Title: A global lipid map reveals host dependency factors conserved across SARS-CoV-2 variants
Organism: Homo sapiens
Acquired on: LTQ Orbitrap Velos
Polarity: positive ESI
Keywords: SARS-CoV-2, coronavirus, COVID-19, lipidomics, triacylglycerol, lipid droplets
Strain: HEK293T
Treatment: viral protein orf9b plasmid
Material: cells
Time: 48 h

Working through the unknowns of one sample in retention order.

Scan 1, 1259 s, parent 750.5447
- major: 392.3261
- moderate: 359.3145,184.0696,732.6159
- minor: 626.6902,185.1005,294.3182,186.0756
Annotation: Tentative composition C43H77NO7P+. This scan alone may not settle the call.

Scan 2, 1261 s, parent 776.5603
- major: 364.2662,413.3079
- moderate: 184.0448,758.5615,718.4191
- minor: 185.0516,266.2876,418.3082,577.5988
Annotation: Tentative composition C45H79NO7P+. This scan alone may not settle the call.

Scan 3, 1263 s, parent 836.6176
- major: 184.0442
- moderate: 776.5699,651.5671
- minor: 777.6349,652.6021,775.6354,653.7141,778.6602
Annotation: Tentative composition C48H87NO8P+. This scan alone may not settle the call.

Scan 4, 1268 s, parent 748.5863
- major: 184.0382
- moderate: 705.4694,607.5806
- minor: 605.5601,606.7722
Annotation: Tentative composition C41H83NO8P+.

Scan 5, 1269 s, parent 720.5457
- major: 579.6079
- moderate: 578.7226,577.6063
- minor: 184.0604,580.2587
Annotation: Tentative composition C39H77NO8P+. What was isolated is the M+2 isotope of that ion.

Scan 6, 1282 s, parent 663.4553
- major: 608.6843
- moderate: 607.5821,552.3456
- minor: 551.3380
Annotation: Ion formula C42H64O4P+; adduct and structure open. This scan alone may not settle the call. Some main peaks are unassigned, so the spectrum may be mixed.

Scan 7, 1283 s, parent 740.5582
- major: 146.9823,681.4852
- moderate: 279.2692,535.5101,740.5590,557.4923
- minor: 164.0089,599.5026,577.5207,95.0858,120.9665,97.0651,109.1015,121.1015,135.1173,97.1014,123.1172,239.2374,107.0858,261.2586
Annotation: Precursor loses C3H9N to 681.4852. Ion C40H80NNaO7P+, likely [M+Na]+ of C40H80NO7P; structure open. Likely class: Glycerophospholipids.

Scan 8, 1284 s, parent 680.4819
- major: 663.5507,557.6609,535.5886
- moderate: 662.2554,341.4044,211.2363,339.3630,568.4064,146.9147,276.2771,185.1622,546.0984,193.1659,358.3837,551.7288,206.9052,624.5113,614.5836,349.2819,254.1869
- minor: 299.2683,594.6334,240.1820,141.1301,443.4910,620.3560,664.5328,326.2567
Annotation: Ion formula C42H67NO4P+; adduct and structure open. This ion alone may not settle the call. Some main peaks are unassigned, so the spectrum may be mixed.

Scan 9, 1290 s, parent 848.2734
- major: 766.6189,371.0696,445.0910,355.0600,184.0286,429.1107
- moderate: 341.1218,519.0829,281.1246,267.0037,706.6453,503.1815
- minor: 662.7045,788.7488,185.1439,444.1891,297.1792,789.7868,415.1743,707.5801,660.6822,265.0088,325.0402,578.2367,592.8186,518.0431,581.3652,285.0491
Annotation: Likely siloxane background ion. This scan alone may not settle the call.

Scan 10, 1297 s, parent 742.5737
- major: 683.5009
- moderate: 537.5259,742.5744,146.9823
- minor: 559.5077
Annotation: Precursor loses C3H9N to 683.5009. Ion C40H82NNaO7P+, likely [M+Na]+ of C40H82NO7P; structure open. Likely class: Glycerophospholipids.

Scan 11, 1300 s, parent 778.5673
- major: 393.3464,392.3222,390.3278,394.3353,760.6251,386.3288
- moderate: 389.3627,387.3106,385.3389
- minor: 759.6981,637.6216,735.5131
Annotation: Tentative composition C45H79NO7P+. What was isolated is the M+2 isotope of that ion.

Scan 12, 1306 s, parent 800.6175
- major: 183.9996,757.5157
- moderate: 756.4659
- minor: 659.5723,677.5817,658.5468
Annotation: Ion formula C45H87NO8P+; adduct and structure open. This scan alone may not settle the call.

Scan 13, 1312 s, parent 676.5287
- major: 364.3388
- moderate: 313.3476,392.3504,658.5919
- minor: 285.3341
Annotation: Tentative composition C37H75NO7P+. This scan alone may not settle the call. Some main peaks are unassigned, so the spectrum may be mixed.

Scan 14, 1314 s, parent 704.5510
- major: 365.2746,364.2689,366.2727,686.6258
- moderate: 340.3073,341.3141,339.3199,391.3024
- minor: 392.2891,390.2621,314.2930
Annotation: Tentative composition C39H77NO7P+. What was isolated is the M+2 isotope of that ion.

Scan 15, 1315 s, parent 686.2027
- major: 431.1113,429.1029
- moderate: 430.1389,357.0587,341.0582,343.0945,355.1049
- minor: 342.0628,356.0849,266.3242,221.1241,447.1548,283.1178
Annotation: Likely siloxane background ion. This scan alone may not settle the call.
